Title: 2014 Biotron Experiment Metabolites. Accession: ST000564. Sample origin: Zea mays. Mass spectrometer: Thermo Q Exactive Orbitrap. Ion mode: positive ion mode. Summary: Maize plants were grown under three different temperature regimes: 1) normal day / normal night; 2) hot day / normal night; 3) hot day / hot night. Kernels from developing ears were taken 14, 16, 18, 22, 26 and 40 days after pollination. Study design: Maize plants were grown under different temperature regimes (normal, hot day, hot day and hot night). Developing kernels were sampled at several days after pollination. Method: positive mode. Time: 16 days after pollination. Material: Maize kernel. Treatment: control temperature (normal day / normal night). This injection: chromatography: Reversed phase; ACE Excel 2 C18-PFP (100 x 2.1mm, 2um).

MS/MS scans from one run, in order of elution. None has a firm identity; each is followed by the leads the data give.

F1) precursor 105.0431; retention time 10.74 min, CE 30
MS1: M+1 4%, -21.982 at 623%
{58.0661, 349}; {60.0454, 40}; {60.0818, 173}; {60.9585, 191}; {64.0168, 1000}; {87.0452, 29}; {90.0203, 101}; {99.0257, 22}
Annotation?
No confident formula. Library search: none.

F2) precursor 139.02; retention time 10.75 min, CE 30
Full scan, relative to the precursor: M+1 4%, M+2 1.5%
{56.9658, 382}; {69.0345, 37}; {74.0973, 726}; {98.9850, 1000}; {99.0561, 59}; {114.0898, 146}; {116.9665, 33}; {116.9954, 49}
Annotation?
No confident formula. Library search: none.

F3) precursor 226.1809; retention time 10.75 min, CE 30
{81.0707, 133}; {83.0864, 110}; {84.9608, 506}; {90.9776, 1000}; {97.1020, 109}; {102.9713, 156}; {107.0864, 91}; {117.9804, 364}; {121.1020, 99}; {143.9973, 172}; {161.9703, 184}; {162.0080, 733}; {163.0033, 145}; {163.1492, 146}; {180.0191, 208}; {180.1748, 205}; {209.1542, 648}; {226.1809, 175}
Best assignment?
Small ions: 163.1492 C12H19+, 121.1020 C9H13+, 107.0864 C8H11+, 97.1020 C7H13+, 83.0864 C6H11+, 81.0707 C6H9+. No confident formula. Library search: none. The spectrum may be mixed.

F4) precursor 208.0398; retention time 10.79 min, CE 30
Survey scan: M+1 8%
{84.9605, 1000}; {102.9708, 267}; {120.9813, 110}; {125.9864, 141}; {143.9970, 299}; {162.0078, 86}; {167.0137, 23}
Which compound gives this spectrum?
Reads as calcium adduct ion (CaC7H10N3O2+).

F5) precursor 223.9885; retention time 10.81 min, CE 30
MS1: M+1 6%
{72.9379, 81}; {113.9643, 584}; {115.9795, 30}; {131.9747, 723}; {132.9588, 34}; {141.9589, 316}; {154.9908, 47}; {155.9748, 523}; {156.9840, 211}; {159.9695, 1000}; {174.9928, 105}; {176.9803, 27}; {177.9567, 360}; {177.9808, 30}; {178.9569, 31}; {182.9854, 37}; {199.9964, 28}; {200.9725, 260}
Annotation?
Reads as inorganic or metal-containing ion.

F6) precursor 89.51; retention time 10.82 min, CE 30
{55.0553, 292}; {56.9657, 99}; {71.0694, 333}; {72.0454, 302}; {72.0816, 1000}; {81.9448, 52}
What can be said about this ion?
No confident formula. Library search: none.

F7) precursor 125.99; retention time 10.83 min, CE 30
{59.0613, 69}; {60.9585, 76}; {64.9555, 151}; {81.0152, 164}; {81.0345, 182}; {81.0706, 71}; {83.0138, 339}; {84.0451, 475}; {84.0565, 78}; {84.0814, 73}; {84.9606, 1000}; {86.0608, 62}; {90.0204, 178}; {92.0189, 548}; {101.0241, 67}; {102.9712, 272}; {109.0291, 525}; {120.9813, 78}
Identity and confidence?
No confident formula. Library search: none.

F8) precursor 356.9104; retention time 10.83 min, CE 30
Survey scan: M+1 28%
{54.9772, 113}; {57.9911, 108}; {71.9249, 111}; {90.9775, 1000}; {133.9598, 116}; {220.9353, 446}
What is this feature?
Reads as inorganic or metal-containing ion.

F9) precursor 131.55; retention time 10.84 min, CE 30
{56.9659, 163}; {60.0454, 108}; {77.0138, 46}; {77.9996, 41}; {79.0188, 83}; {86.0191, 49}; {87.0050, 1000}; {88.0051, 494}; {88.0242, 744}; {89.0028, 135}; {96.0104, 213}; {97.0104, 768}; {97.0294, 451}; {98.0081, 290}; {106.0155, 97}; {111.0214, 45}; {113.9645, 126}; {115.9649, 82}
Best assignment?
No confident formula. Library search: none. The spectrum may be mixed.

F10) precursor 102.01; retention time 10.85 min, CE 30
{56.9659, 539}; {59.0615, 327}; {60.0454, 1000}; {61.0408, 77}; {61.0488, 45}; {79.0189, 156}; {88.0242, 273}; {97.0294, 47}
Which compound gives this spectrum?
Small ions: 79.0189 C5H3O+. No confident formula. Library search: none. The spectrum may be mixed.

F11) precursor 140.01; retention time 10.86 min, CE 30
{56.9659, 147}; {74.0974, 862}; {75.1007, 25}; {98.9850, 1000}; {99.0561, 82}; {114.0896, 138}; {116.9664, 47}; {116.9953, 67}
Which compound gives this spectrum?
No confident formula. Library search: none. The spectrum may be mixed.

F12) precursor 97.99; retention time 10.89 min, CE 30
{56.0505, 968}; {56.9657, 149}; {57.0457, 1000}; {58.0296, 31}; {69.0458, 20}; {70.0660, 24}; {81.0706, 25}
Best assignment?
No confident formula. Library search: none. The spectrum may be mixed.

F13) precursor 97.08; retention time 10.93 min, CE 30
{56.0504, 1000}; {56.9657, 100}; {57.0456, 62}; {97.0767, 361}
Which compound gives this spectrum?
No confident formula. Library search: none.

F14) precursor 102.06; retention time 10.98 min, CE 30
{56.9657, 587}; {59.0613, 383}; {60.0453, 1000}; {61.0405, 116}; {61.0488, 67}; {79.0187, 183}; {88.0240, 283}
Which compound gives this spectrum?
No confident formula. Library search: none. The spectrum may be mixed.

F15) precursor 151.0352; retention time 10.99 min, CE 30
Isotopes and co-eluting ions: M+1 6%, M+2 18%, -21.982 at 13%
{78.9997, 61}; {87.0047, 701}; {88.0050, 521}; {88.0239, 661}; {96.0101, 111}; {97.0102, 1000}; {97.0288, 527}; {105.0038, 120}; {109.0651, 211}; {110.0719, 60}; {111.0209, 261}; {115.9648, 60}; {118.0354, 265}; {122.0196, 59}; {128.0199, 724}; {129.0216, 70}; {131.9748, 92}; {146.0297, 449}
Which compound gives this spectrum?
Reads as magnesium adduct ion (MgC5H7N2O2+).

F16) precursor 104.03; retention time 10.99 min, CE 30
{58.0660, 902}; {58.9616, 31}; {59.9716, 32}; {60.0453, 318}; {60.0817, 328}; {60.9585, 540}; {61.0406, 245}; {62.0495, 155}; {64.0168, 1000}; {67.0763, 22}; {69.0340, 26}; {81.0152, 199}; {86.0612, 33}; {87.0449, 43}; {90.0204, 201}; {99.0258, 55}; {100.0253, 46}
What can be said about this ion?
No confident formula. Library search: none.

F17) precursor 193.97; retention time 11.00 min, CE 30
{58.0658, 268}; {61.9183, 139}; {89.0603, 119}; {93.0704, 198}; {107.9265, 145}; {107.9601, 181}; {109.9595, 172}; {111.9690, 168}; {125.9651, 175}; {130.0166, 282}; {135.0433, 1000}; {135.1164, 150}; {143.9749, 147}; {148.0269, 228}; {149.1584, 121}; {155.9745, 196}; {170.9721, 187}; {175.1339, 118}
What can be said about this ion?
No confident formula. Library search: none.

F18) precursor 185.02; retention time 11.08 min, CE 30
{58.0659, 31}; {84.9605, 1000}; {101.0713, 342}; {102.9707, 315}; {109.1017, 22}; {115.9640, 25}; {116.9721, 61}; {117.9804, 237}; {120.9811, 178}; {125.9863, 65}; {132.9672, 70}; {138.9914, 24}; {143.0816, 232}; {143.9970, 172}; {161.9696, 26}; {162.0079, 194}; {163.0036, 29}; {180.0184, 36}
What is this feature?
Reads as inorganic or metal-containing ion. A better scan would help confirm this.

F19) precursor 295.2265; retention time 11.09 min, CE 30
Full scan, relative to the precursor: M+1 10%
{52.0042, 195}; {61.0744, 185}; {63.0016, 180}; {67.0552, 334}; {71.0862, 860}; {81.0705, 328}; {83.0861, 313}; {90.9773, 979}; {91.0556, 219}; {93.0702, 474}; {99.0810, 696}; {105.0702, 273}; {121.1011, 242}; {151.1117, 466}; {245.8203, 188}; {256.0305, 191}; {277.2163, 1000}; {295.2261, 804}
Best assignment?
Small ions: 121.1011 C9H13+, 105.0702 C8H9+, 93.0702 C7H9+, 91.0556 C7H7+, 83.0861 C6H11+, 81.0705 C6H9+, 71.0862 C5H11+, 67.0552 C5H7+. Possible markers: 91.0556 (benzyl or tropylium). No confident formula. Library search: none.

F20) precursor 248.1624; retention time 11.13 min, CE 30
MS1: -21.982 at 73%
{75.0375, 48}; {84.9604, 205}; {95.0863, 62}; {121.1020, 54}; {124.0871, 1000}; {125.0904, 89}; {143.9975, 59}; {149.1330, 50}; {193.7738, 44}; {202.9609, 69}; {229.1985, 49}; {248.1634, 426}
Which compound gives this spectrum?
Small ions: 149.1330 C11H17+, 121.1020 C9H13+, 95.0863 C7H11+. No confident formula. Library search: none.

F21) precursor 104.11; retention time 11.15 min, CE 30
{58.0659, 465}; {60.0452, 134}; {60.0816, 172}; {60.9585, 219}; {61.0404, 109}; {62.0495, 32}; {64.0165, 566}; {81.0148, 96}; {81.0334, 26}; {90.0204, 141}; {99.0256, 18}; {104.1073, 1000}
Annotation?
No confident formula. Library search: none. The spectrum may be mixed.

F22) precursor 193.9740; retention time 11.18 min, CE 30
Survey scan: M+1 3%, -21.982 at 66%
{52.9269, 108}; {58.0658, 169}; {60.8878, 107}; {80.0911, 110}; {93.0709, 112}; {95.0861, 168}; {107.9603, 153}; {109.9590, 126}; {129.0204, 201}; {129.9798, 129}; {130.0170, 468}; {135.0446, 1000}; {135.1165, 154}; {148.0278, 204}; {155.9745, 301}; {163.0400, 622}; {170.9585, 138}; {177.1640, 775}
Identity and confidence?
No confident formula. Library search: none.

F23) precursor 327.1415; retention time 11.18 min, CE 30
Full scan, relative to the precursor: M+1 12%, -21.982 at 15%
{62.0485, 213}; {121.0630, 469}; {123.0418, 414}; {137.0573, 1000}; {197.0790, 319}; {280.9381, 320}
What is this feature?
No confident formula. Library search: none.

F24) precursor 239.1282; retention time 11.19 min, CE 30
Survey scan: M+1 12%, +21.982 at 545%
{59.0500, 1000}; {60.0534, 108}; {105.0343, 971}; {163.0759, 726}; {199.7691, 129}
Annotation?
Small ions: 59.0500 C3H7O+. No confident formula. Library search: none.

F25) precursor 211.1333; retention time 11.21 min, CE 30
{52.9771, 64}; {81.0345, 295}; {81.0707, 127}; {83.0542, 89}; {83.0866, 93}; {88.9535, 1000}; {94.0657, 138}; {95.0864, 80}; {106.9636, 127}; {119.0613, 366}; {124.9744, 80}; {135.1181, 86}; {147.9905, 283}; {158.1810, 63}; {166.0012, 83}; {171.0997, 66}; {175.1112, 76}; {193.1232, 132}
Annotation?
Small ions: 135.1181 C10H15+, 95.0864 C7H11+, 83.0866 C6H11+, 81.0707 C6H9+, 81.0345 C5H5O+. No confident formula. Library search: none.
